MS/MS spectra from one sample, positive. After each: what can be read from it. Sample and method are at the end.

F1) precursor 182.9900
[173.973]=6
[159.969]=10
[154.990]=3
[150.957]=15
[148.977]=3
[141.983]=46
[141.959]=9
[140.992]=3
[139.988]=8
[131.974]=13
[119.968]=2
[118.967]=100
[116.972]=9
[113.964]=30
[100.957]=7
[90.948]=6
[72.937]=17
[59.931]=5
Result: Likely inorganic or metal-containing ion. Retention time: 544 s.

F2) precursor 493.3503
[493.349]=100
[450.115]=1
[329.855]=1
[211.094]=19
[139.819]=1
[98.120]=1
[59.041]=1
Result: Ion C27H50NaO6+, likely [M+Na]+ of C27H50O6; structure open. Retention time: 545 s.

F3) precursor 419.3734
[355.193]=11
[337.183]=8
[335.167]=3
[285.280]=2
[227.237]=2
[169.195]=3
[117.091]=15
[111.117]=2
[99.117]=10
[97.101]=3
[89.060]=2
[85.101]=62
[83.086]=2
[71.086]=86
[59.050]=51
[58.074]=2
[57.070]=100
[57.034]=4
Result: Fragments: 71.086 C5H11+, 57.070 C4H9+. Tentatively CCCCCCCCCCCCOCC(C)OCC(C)OCC(C)OCC(C)O or a related isomer (C24H50O5, [M+H]+). Class: Organooxygen compounds. Retention time: 545 s.
Structure candidates for C24H50O5 [M+H]+, most likely first: CCCCCCCCCCCCOCC(C)OCC(C)OCC(C)OCC(C)O 0.54; 2-[2-[2-(2-dodecoxypropoxy)propoxy]propoxy]propan-1-ol, CCCCCCCCCCCCOC(C)COC(C)COC(C)COC(C)CO 0.20; other 0.26

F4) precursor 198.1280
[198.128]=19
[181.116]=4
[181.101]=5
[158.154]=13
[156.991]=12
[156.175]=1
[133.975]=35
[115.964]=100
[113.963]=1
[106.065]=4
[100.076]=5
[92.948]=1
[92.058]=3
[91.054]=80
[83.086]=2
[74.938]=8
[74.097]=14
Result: Assigned ions: 181.101 C14H13+, 91.054 C7H7+. Composition C14H16N+; not identified further. Some main peaks are unassigned, so the spectrum may be mixed. Retention time: 545 s.

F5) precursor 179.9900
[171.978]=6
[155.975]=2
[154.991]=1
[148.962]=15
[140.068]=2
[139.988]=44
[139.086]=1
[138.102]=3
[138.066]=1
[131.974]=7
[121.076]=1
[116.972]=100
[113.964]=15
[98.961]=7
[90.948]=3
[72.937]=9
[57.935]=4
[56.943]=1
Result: Likely inorganic or metal-containing ion. Retention time: 546 s.

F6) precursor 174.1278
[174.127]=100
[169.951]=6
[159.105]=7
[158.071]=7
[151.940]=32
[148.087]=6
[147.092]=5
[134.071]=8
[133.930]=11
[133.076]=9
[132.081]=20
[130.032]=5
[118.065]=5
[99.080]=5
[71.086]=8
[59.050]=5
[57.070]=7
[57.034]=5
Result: Peaks explained: 132.081 C9H10N+, 118.065 C8H8N+, 71.086 C5H11+, 57.070 C4H9+. Composition C12H16N+; not identified further. Retention time: 546 s.

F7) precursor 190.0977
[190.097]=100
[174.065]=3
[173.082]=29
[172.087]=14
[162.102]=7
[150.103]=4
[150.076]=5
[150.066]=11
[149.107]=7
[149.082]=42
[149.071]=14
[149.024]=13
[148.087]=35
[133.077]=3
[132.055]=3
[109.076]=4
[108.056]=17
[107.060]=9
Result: Peaks explained: 149.071 C8H9N2O+, 148.087 C8H10N3+, 108.056 C5H6N3+. Composition C10H12N3O+; not identified further. Retention time: 546 s.

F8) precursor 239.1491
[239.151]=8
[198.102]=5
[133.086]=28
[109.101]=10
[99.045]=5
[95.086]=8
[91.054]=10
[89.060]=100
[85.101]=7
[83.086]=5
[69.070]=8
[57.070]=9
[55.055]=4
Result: Fragment formulas: 133.086 C6H13O3+, 109.101 C8H13+, 91.054 C7H7+, 89.060 C4H9O2+. [M+H]+ of C10H22O6; best candidate, uncertain: pentaethylene glycol, OCCOCCOCCOCCOCCO. Class: Organooxygen compounds. Retention time: 547 s.
Structure candidates for C10H22O6 [M+H]+, most likely first: pentaethylene glycol, OCCOCCOCCOCCOCCO 0.64; other 0.36

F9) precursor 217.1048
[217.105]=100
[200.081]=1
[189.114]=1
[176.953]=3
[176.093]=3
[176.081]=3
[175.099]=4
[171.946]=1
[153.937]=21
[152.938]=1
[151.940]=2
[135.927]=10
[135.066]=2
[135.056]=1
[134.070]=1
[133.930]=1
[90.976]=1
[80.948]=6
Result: Likely inorganic or metal-containing ion. Retention time: 547 s.

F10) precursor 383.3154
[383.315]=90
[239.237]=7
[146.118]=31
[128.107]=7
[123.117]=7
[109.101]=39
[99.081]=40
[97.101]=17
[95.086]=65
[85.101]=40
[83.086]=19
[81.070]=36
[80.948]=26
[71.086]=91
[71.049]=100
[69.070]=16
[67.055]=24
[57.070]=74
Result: Main product ions: 71.086 C5H11+, 71.049 C4H7O+. Ion C23H43O4+, likely [M+H-H2O]+ of C23H44O5; structure open. Class: Glycerolipids. Retention time: 547 s.

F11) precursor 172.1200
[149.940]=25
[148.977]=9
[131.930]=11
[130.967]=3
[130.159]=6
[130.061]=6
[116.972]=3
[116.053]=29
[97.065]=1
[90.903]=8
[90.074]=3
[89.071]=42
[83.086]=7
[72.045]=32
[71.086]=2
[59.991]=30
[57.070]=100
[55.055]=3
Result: Small ions: 89.071 C3H9N2O+. Retention time: 547 s.

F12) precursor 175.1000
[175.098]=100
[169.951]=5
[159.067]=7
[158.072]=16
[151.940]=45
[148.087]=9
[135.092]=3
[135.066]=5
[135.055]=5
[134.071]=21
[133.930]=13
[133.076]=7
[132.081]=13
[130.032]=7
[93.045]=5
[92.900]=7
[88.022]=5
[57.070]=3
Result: Small ions: 132.081 C9H10N+, 57.070 C4H9+. Retention time: 548 s.

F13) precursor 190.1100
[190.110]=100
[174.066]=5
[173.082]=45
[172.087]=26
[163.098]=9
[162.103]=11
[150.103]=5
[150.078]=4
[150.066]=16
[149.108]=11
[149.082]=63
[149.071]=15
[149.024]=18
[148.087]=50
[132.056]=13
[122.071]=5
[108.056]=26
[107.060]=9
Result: Mass differences fit HCN to 163.098. Small ions: 173.082 C9H9N4+, 149.082 C7H9N4+, 148.087 C8H10N3+. Retention time: 548 s.

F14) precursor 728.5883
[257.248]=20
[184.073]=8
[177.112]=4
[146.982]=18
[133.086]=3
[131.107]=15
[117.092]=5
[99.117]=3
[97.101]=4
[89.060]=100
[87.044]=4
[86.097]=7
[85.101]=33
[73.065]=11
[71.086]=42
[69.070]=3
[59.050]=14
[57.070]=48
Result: Assigned ions: 257.248 C16H33O2+, 85.101 C6H13+, 71.086 C5H11+, 57.070 C4H9+. Tentatively CCCCCCCCCCCCCCCCCCOCCOCCOCCOCCOCCOCCOCCOCCOCCOCCO or a related isomer (C38H78O11, [M+NH4]+). Class: Organooxygen compounds. Retention time: 548 s.
Structure candidates for C38H78O11 [M+NH4]+, most likely first: CCCCCCCCCCCCCCCCCCOCCOCCOCCOCCOCCOCCOCCOCCOCCOCCO 0.66; other 0.34

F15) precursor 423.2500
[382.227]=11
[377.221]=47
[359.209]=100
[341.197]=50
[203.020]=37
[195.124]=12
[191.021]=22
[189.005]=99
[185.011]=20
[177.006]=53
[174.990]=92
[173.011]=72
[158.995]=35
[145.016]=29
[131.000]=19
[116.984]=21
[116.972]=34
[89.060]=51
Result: Small ions: 89.060 C4H9O2+. Retention time: 548 s.

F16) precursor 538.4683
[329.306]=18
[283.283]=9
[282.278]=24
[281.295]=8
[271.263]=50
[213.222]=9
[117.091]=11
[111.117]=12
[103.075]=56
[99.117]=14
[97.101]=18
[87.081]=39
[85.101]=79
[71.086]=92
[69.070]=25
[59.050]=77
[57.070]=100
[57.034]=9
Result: Fragments: 271.263 C17H35O2+, 103.075 C5H11O2+, 85.101 C6H13+, 71.086 C5H11+, 59.050 C3H7O+, 57.070 C4H9+. Tentatively CCCCCCCCCCCCCOCC(C)OCC(C)OCC(C)OCC(C)OCCOCCO or a related isomer (C29H60O7, [M+NH4]+). Class: Organooxygen compounds. Retention time: 550 s.

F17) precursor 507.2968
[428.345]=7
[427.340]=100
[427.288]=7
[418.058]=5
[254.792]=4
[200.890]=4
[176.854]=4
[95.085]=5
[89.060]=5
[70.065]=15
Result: Mass differences fit SO3 to 427.340. Small ions: 95.085 C7H11+, 89.060 C4H9O2+, 70.065 C4H8N+. Retention time: 550 s.

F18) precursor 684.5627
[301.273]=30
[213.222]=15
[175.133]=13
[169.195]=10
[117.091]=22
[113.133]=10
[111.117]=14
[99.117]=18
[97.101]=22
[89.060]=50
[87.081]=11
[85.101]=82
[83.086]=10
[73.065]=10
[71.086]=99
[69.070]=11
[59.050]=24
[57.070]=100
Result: Peaks explained: 301.273 C18H37O3+, 85.101 C6H13+, 71.086 C5H11+, 57.070 C4H9+. Ion C36H78NO10+, likely [M+NH4]+ of C36H74O10; structure open. Class: Organooxygen compounds. Retention time: 551 s.
Structure candidates for C36H74O10 [M+NH4]+, most likely first: CCCCCCCCCCCCOCC(C)OCC(C)OCC(C)OCC(C)OCC(C)OCC(C)OCCOCCOCCO 0.23; CCCCCCCCCCCCCCCCCCOCCOCCOCCOCCOCCOCCOCCOCCOCCO 0.06; CCCCCCCCCCCCCCOCC(C)OCC(C)OCC(C)OCC(C)OCCOCCOCCOCCOCCO 0.04; other 0.67

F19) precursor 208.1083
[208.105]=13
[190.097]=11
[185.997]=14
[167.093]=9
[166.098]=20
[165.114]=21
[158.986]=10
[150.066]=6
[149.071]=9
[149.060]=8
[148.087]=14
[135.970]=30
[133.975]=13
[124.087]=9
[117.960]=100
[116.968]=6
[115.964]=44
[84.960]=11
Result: Composition C10H14N3O2+; not identified further. Another ion of the same compound would help confirm this. Some main peaks are unassigned, so the spectrum may be mixed. Retention time: 551 s.

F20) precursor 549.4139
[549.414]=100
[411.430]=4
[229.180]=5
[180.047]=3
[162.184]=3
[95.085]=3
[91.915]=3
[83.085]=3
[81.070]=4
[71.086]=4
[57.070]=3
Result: Fragments: 229.180 C13H25O3+, 95.085 C7H11+, 83.085 C6H11+, 81.070 C6H9+, 71.086 C5H11+, 57.070 C4H9+. Ion formula probably C33H57O6+. Retention time: 552 s.

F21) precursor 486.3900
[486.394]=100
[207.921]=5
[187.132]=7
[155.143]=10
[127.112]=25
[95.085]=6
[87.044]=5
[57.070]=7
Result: Candidate ion formulas, none certain: C26H52N3O5+ 0.63. Top candidate: [M+H]+ of C26H51N3O5. Assuming C26H52N3O5+: peaks explained: 187.132 C10H19O3+, 155.143 C10H19O+, 127.112 C8H15O+, 95.085 C7H11+, 87.044 C4H7O2+, 57.070 C4H9+. Retention time: 552 s.

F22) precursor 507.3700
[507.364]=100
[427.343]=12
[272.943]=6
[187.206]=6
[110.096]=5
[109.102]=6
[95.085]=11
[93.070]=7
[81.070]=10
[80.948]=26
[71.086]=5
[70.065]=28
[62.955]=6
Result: Small ions: 95.085 C7H11+, 81.070 C6H9+, 70.065 C4H8N+. Retention time: 552 s.

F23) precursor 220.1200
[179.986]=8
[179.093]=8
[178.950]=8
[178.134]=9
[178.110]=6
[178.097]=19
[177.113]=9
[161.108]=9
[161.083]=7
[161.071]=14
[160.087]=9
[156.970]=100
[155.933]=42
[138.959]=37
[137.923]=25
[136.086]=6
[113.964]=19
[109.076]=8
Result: Small ions: 161.108 C10H13N2+, 160.087 C9H10N3+, 109.076 C6H9N2+. Retention time: 553 s.

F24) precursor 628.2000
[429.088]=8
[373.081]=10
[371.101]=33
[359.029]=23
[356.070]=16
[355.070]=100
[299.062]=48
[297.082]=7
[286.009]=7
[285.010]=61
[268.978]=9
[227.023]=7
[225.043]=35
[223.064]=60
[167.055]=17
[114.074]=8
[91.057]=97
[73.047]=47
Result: Likely siloxane background ion. Retention time: 553 s.

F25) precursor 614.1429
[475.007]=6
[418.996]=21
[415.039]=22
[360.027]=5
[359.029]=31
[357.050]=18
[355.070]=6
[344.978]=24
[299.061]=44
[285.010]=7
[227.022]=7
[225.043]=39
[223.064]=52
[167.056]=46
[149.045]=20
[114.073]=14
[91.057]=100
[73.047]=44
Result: Likely siloxane background ion. Retention time: 554 s.

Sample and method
Species: Escherichia coli
Instrument: Q Exactive
Preparation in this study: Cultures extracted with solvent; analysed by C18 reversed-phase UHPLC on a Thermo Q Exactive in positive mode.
Method: C18 RP-UHPLC positive, Q Exactive
Study: cheese cultures - Jan 2018
Accession: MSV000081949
